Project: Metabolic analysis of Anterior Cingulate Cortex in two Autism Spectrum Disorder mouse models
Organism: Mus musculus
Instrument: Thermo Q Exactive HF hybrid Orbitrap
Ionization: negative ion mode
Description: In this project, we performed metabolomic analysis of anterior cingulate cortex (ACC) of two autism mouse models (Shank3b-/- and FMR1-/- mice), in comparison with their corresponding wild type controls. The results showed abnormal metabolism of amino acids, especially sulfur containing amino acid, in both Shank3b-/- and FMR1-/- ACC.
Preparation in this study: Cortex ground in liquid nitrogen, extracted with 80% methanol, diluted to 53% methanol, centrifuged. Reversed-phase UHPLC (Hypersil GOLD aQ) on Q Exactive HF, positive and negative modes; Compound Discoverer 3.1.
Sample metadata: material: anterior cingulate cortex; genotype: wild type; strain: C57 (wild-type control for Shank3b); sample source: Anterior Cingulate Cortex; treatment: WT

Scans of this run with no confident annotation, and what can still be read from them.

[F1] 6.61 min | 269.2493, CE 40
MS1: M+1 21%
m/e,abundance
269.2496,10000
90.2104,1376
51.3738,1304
Best ion formula, uncertain: C17H33O2-. This scan alone may not settle the call.

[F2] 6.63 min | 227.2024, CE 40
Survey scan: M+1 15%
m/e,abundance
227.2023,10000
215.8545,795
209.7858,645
Best ion formula, uncertain: C14H27O2-. This scan alone may not settle the call.

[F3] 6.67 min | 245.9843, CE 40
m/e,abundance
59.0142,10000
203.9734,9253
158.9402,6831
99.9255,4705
Reads as inorganic or metal-containing ion. (p = 0.80)

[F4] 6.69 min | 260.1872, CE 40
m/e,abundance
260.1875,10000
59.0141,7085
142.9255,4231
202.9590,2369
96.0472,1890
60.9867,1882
Best ion formula, uncertain: C13H26NO4-. This scan alone may not settle the call. The spectrum may be mixed.

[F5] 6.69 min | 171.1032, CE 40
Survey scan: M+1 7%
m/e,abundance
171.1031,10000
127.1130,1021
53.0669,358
Composition C9H15O3-; not identified further. This scan alone may not settle the call. (p = 0.98).
Fragment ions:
  m/z 127.1130 C8H15O- (CO2 lost)
  m/z 171.1031 precursor

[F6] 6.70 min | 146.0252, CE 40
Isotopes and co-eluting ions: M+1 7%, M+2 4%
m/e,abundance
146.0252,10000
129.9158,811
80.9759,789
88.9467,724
Best ion formula, uncertain: C8H4NO2-.

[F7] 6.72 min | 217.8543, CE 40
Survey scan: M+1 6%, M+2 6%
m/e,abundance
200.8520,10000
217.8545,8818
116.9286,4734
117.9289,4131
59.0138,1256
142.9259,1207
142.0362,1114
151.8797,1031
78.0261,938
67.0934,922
Reads as inorganic or metal-containing ion. (p = 0.80)

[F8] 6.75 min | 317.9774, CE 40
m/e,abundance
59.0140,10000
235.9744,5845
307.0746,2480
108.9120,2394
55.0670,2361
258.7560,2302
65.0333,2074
Reads as salt cluster ion (C6H11NO8PNaK-). This scan alone may not settle the call. (p = 0.93)
